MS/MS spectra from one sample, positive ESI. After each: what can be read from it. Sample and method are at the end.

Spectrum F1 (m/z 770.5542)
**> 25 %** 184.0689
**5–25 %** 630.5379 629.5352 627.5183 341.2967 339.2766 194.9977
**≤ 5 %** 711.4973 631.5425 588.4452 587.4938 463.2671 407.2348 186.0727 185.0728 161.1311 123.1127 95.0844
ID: Best ion formula, uncertain: C44H77NNaO8+. Another ion of the same compound would help confirm this. Eluted at 9.9 min.
Assigned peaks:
  95.0844 C7H11+
  161.1311 C12H17+
  587.4938 C36H68NaO4+ loss of C8H9NO4

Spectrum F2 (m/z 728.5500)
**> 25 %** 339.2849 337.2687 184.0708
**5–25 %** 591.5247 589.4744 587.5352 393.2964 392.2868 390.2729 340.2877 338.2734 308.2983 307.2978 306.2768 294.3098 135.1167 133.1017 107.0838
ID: Low-mass fragments fit 135.1167 C10H15+, 133.1017 C10H13+. No formula scored well. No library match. Eluted at 10.0 min.

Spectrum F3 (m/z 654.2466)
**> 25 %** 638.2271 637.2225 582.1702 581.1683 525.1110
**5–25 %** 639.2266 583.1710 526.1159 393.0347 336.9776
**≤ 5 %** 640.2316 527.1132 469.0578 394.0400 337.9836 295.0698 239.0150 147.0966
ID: No formula scored well. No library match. Eluted at 9.7 min.

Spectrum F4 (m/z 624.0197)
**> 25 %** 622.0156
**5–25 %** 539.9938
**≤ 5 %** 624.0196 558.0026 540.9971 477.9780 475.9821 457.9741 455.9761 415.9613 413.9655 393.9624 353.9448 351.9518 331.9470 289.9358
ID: Likely inorganic or metal-containing ion. Eluted at 9.8 min.

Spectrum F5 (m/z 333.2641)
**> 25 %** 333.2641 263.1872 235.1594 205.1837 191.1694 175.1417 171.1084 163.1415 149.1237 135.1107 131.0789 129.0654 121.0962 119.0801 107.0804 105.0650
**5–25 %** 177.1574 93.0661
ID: Low-mass fragments fit 121.0962 C4H13N2O2+, 119.0801 C4H11N2O2+, 107.0804 C3H11N2O2+, 105.0650 C3H9N2O2+. No formula scored well. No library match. Eluted at 9.5 min.

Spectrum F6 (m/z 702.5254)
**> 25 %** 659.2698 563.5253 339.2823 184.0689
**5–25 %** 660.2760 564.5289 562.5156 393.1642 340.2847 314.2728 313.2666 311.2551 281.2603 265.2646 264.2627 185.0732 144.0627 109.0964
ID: No formula scored well. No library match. Eluted at 9.8 min.

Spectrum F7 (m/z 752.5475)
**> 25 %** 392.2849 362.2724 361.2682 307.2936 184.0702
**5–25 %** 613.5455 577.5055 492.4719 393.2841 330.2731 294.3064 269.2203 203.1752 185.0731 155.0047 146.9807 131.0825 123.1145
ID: No formula scored well. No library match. Eluted at 9.3 min.

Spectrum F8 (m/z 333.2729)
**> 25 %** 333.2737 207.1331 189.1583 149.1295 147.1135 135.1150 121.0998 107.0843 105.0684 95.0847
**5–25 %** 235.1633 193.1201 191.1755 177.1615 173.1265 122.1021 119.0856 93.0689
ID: Low-mass fragments fit 119.0856 C9H11+, 95.0847 C7H11+. Formula candidates: C17H37N2O4+ (score 0.08, explains 71%). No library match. Eluted at 9.4 min.

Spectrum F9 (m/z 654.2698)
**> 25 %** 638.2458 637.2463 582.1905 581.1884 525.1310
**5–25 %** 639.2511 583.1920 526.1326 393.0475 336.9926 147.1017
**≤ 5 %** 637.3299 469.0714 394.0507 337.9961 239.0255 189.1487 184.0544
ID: Formula candidates: C26H44N3O16+ (score 0.55, explains 85%). If C26H44N3O16+: peaks explained: 637.2463 C26H41N2O16+, 393.0475 C10H17O16+, 147.1017 C7H15O3+. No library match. Eluted at 9.6 min.

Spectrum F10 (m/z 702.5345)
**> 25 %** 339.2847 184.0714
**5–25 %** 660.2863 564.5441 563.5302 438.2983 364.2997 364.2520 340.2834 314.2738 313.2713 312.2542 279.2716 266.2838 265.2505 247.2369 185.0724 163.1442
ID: No formula scored well. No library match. Eluted at 9.9 min.

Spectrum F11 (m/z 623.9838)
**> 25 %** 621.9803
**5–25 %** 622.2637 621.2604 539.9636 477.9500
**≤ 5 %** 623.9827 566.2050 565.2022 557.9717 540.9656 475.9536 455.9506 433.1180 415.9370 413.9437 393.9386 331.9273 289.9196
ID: Likely inorganic or metal-containing ion. Eluted at 9.5 min.

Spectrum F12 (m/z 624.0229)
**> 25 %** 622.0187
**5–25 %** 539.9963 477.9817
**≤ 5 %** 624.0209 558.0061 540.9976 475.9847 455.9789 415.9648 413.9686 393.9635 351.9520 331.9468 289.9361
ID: Likely inorganic or metal-containing ion. A better scan would help confirm this. Eluted at 9.3 min.

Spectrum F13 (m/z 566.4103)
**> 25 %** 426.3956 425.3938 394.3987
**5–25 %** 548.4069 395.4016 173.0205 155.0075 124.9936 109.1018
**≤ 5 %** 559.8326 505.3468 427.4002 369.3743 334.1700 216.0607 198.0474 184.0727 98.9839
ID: Precursor loses C2H8NO4P to 425.3938. Low-mass fragments fit 109.1018 C8H13+. No formula scored well. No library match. Eluted at 9.6 min.

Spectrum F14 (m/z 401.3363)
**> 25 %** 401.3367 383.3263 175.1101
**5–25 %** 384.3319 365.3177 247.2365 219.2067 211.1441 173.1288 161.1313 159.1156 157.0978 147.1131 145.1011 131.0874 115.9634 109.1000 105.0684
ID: Best ion formula, uncertain: C22H45N2O4+. This spectrum alone may not be enough to confirm it. Eluted at 9.6 min.
Possible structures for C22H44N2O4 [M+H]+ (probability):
  CCCCCCCCCCCCCCCC(=O)NCCN(CCO)CC(=O)O: 29%
  none of these: 71%
Assigned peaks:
  105.0684 C8H9+
  109.1000 C8H13+
  145.1011 C11H13+
  147.1131 C6H15N2O2+
  159.1156 C12H15+
  161.1313 C12H17+
  173.1288 C8H17N2O2+
  175.1101 C12H15O+
  211.1441 C11H19N2O2+ loss of C11H26O2
  219.2067 C11H27N2O2+ loss of C11H18O2
  247.2365 C13H31N2O2+ loss of C9H14O2
  383.3263 C22H43N2O3+ loss of H2O
  401.3367 C22H45N2O4+ (precursor)

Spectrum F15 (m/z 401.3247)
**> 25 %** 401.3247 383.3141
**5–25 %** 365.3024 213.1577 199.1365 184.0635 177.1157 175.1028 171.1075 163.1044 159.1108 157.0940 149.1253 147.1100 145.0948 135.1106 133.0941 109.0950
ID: Precursor loses H2O to 383.3141, 2 H2O to 365.3024. No formula scored well. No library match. Eluted at 9.6 min.

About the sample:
Organism or sample type: Homo sapiens
Acquired on: maXis
Preparation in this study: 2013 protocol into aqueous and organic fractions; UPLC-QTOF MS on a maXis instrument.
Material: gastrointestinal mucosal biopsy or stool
Method: organic extract, maXis
Project: Human dataset
MassIVE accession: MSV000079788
